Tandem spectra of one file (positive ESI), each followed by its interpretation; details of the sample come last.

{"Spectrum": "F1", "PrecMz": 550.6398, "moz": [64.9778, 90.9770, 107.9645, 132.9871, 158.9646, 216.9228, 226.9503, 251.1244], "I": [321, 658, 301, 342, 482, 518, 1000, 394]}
Likely inorganic or metal-containing ion. Confidence 0.80. Observed at 728 s.

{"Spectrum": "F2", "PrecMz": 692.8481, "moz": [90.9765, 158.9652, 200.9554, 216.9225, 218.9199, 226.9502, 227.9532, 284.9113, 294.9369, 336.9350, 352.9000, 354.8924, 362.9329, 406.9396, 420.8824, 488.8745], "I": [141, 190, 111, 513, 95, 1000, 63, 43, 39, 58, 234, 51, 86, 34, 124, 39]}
Likely inorganic or metal-containing ion. Confidence 0.80. Observed at 786 s.

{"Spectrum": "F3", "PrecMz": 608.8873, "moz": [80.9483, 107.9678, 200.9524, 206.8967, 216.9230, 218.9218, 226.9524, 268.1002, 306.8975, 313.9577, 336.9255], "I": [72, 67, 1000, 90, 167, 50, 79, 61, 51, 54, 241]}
Likely inorganic or metal-containing ion. Confidence 0.80. Observed at 782 s.

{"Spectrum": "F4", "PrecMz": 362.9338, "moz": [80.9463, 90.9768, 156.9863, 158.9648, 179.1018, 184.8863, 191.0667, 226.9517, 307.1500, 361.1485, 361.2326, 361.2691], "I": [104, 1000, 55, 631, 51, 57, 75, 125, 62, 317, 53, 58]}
Likely inorganic or metal-containing ion. Confidence 0.80. Observed at 723 s.

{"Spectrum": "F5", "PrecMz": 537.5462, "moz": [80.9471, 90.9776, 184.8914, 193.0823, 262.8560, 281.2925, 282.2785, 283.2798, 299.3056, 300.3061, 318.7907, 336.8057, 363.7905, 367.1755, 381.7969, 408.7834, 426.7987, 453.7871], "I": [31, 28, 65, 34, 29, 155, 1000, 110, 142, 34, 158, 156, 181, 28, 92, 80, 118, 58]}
Likely inorganic or metal-containing ion. This scan alone may not settle the call. Confidence 0.53. Observed at 653 s.

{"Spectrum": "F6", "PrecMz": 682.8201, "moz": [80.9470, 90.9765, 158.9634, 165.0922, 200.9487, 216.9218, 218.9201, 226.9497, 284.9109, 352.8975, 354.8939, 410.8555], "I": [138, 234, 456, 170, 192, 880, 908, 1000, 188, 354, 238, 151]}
Likely inorganic or metal-containing ion. Confidence 0.80. Observed at 785 s.

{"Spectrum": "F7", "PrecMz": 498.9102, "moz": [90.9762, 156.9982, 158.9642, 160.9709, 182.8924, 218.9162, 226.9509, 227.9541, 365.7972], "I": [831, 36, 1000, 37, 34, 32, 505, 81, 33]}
Likely inorganic or metal-containing ion. Confidence 0.80. Observed at 788 s.

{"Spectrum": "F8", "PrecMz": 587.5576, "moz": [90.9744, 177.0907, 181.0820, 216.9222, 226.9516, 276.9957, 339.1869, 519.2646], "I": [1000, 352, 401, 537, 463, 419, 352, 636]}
Likely inorganic or metal-containing ion. This scan alone may not settle the call. Confidence 0.78. Observed at 666 s.

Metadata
Sample origin: Homo sapiens
Instrument: maXis
Preparation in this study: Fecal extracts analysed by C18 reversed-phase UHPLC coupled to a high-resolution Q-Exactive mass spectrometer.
Material: feces
Clinical group: ulcerative colitis
Data set: IBD Severity Part 2 Human Samples
MassIVE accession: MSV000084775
